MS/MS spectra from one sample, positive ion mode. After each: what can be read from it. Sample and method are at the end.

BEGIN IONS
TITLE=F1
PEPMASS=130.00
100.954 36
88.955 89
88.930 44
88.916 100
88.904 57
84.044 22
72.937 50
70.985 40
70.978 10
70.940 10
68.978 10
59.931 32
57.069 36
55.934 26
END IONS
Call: Likely inorganic or metal-containing ion. A better scan would help confirm this. Confidence 0.78. RT 4.8 min.

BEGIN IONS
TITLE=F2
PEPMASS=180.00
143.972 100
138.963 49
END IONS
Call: Likely inorganic or metal-containing ion. A better scan would help confirm this. Confidence 0.78. RT 4.8 min.

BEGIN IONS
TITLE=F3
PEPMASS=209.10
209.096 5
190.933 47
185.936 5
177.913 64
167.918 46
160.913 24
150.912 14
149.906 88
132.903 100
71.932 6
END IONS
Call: Likely inorganic or metal-containing ion. Confidence 0.80. RT 4.8 min.

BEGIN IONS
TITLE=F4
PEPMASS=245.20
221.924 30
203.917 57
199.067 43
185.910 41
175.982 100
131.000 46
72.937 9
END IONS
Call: Likely inorganic or metal-containing ion. A better scan would help confirm this. Confidence 0.78. RT 4.8 min.

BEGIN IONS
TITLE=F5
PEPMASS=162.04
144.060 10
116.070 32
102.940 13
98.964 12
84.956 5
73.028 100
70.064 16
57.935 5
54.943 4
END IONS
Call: Unknown. RT 4.8 min.

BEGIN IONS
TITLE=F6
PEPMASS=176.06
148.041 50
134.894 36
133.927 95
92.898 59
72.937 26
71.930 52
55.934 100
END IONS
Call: Likely inorganic or metal-containing ion. A better scan would help confirm this. Confidence 0.78. RT 4.8 min.

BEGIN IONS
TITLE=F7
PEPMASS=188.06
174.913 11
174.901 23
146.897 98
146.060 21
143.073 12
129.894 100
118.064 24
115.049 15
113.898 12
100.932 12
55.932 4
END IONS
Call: Likely inorganic or metal-containing ion. Confidence 0.80. RT 4.8 min.

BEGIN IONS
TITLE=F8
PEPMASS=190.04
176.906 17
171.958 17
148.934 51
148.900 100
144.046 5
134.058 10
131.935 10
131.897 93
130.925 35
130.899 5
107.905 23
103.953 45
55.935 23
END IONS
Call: Likely inorganic or metal-containing ion. Confidence 0.80. RT 4.8 min.

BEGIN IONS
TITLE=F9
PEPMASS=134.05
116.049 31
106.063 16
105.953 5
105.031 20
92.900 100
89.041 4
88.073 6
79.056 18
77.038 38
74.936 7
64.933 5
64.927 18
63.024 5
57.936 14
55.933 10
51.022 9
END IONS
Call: Likely inorganic or metal-containing ion. A better scan would help confirm this. Confidence 0.78. RT 4.8 min.

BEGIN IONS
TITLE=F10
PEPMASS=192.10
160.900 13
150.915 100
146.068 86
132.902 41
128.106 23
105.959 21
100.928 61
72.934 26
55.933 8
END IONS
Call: Likely inorganic or metal-containing ion. A better scan would help confirm this. Confidence 0.78. RT 4.8 min.

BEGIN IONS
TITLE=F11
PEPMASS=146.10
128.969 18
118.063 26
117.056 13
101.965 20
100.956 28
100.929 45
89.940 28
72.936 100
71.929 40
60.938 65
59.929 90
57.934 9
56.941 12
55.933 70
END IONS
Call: Likely inorganic or metal-containing ion. Confidence 0.80. RT 4.8 min.

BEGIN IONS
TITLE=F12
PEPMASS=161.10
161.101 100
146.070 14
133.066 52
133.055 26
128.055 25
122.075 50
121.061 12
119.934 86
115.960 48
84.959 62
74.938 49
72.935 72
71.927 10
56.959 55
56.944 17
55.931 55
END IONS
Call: Likely inorganic or metal-containing ion. Confidence 0.80. RT 4.8 min.

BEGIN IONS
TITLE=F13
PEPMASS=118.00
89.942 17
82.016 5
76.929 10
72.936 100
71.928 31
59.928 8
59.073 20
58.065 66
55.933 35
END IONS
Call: Likely inorganic or metal-containing ion. Confidence 0.80. RT 4.8 min.

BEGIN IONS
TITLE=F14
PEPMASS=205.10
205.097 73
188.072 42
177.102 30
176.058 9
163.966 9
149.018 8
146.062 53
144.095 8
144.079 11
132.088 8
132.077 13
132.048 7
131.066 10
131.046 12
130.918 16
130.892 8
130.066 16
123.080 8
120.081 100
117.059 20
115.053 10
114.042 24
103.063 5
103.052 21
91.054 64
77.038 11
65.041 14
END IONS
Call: Unknown. RT 4.8 min.

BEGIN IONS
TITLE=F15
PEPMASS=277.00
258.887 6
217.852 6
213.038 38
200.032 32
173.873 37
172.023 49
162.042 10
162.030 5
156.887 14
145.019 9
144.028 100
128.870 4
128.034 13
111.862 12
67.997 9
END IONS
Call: Likely inorganic or metal-containing ion. A better scan would help confirm this. Confidence 0.78. RT 4.8 min.

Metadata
Source: Mus musculus
Mass spectrometer: ABI Sciex 5600 TripleTOF
Study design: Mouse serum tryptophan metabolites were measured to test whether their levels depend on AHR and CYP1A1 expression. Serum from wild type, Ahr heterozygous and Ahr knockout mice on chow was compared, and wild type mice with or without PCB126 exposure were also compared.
This injection: treatment: PCB126; genotype: wild type; material: serum
Title: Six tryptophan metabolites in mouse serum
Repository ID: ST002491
